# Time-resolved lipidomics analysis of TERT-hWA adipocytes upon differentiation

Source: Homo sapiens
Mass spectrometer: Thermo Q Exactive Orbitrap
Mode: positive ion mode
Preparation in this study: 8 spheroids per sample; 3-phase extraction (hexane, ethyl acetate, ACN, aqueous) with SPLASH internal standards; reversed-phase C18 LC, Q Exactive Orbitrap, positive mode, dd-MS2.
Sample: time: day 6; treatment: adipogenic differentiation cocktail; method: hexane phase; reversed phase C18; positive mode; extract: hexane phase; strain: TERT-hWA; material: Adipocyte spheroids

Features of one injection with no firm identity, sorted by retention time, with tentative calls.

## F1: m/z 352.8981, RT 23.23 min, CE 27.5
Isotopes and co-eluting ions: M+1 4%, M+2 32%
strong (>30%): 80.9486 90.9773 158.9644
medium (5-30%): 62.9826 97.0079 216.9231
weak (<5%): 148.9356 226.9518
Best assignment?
Likely inorganic or metal-containing ion.

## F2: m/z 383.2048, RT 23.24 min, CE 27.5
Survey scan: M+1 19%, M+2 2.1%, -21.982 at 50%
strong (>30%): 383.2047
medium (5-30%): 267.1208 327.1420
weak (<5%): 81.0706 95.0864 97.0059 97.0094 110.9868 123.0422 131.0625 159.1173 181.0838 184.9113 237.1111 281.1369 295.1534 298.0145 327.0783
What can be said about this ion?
[M+Na]+ of C18H32O7; best candidate, uncertain: Tributyl citrate, CCCCOC(=O)CC(O)(CC(=O)OCCCC)C(=O)OCCCC. Class: Carboxylic acids and derivatives.
Peak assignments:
383.2047 precursor
327.1420 C14H24NaO7+ (loss of C4H8)
295.1534 C14H24NaO5+ (loss of C4H8O2)
281.1369 C13H22NaO5+
267.1208 C12H20NaO5+
237.1111 C11H18NaO4+
181.0838 C8H14NaO3+
159.1173 C12H15+
123.0422 C5H8NaO2+
95.0864 C7H11+
81.0706 C6H9+
Candidates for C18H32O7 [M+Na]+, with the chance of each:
Tributyl citrate, CCCCOC(=O)CC(O)(CC(=O)OCCCC)C(=O)OCCCC: 67%
something else: 33%

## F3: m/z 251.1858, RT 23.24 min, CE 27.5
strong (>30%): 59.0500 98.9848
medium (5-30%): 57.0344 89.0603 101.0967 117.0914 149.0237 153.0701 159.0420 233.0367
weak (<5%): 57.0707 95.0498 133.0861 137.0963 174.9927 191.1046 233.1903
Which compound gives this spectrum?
C12H27O5+; most likely C12H26O5 as [M+H]+. No structure assigned. The spectrum may be mixed.

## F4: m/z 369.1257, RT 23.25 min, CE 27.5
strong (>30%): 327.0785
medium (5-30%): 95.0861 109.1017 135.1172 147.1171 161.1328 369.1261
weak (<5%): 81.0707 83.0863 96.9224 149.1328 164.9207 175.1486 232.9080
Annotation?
[M+H]+ of C21H21O4P; a weak lead is 2-Isopropylphenyl diphenyl phosphate, CC(C)c1ccccc1OP(=O)(Oc1ccccc1)Oc1ccccc1 or something close to it. This scan alone may not settle the call. The spectrum may be mixed.
Peak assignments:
369.1261 precursor
327.0785 C18H16O4P+ (loss of C3H6)
161.1328 C12H17+
147.1171 C11H15+
135.1172 C10H15+
109.1017 C8H13+
95.0861 C7H11+
81.0707 C6H9+
Candidates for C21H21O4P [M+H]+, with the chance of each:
2-Isopropylphenyl diphenyl phosphate, CC(C)c1ccccc1OP(=O)(Oc1ccccc1)Oc1ccccc1: 32%
diphenyl (4-propan-2-ylphenyl) phosphate, CC(C)c1ccc(OP(=O)(Oc2ccccc2)Oc2ccccc2)cc1: 5%
something else: 63%

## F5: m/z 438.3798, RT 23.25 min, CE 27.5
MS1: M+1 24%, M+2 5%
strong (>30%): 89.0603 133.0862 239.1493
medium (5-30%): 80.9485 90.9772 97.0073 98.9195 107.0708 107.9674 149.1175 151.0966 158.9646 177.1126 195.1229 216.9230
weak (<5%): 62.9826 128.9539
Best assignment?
C23H52NO6+; most likely C23H48O6 as [M+NH4]+. No structure assigned. Class: Organooxygen compounds.
Peak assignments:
239.1493 C10H23O6+
195.1229 C8H19O5+
151.0966 C6H15O4+
149.1175 C7H17O3+
107.0708 C4H11O3+
Candidates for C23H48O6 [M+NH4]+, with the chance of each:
2-[2-[2-[2-(2-tridecoxyethoxy)ethoxy]ethoxy]ethoxy]ethanol, CCCCCCCCCCCCCOCCOCCOCCOCCOCCO: 13%
CCCCCCCCCCCC(C)OCCOCCOCCOCCOCCO (in silico): 8%
CCCCCCCC(CCCCC)OCCOCCOCCOCCOCCO: 3%
something else: 76%

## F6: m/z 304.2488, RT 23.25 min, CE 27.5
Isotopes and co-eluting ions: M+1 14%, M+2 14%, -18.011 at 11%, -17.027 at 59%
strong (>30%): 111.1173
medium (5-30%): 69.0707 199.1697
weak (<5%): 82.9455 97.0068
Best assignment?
[M+NH4]+ of C16H30O4, probably 2,2,4-Trimethyl-1,3-pentadienol diisobutyrate, CC(C)C(=O)OCC(C)(C)C(OC(=O)C(C)C)C(C)C. Class: Carboxylic acids and derivatives.
Peak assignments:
199.1697 C12H23O2+
111.1173 C8H15+
69.0707 C5H9+
Candidates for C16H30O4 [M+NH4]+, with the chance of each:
2,2,4-Trimethyl-1,3-pentadienol diisobutyrate, CC(C)C(=O)OCC(C)(C)C(OC(=O)C(C)C)C(C)C: 87%
(3-butanoyloxy-2,2,4-trimethylpentyl) butanoate, CCCC(=O)OCC(C)(C)C(OC(=O)CCC)C(C)C: 4%
something else: 9%

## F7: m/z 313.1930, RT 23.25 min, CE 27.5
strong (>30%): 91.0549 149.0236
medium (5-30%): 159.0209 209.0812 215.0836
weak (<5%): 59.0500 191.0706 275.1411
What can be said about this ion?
Formula candidates: C17H30O3P+ (59% of fragment height). By mass alone: 91.0549 C7H7+. The spectrum may be mixed.

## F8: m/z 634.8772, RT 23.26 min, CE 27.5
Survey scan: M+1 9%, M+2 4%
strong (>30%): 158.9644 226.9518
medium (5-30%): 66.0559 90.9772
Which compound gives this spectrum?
Likely inorganic or metal-containing ion.

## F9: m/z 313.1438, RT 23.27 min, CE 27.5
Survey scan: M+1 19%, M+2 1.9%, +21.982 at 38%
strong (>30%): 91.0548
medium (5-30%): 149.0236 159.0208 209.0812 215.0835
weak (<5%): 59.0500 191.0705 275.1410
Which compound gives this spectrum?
Likely Benzyl butyl phthalate, CCCCOC(=O)c1ccccc1C(=O)OCc1ccccc1 or a close isomer (C19H20O4, [M+H]+). Class: Benzene and substituted derivatives.
Peak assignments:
209.0812 C11H13O4+
191.0705 C11H11O3+
149.0236 C8H5O3+
91.0548 C7H7+
Candidates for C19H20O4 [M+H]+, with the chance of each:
Benzyl butyl phthalate, CCCCOC(=O)c1ccccc1C(=O)OCc1ccccc1: 83%
something else: 17%

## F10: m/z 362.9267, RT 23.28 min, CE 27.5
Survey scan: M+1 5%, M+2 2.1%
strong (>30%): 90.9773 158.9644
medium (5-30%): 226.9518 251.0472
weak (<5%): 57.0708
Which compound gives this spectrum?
Likely salt cluster ion: C5H5O10Na6+.

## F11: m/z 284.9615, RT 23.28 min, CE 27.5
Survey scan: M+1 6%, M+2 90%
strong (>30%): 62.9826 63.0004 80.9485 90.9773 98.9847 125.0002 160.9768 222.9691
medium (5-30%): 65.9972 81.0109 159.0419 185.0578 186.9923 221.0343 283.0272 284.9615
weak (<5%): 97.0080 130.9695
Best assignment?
C6H12Cl3O4P, seen as [M+H]+; assigned to Tris(2-chloroethyl) phosphate, O=P(OCCCl)(OCCCl)OCCCl. Class: Organic phosphoric acids and derivatives.
Candidates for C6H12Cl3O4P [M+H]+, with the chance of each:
Tris(2-chloroethyl) phosphate, O=P(OCCCl)(OCCCl)OCCCl: 99%
something else: 1%

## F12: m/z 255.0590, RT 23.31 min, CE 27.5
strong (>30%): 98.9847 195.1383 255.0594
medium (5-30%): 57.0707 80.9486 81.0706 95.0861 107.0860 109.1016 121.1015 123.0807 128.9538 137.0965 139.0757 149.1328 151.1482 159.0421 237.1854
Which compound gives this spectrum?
Unknown. The spectrum may be mixed.

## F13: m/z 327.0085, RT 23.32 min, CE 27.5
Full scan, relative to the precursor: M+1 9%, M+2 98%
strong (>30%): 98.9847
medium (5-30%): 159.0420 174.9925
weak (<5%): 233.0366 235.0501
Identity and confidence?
Tentative composition C9H19Cl3O4P+.

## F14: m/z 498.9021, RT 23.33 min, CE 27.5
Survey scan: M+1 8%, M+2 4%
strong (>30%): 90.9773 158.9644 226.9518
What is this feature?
Likely salt cluster ion: C7H3O10F6Na6+.

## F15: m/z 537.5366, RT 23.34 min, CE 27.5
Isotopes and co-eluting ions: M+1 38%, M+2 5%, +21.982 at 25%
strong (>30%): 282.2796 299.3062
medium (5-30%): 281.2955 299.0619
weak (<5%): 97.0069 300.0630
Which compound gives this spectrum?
Likely N-[2-(hexadecanoylamino)ethyl]hexadecanamide, CCCCCCCCCCCCCCCC(=O)NCCNC(=O)CCCCCCCCCCCCCCC or a close isomer (C34H68N2O2, [M+H]+). Class: Fatty Acyls.
Peak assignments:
299.3062 C18H39N2O+
282.2796 C18H36NO+
281.2955 C18H37N2+
Candidates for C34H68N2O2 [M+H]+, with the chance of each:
N-[2-(hexadecanoylamino)ethyl]hexadecanamide, CCCCCCCCCCCCCCCC(=O)NCCNC(=O)CCCCCCCCCCCCCCC: 73%
2-hexyl-N-[2-(2-hexyldecanoylamino)ethyl]decanamide, CCCCCCCCC(CCCCCC)C(=O)NCCNC(=O)C(CCCCCC)CCCCCCCC: 4%
something else: 23%
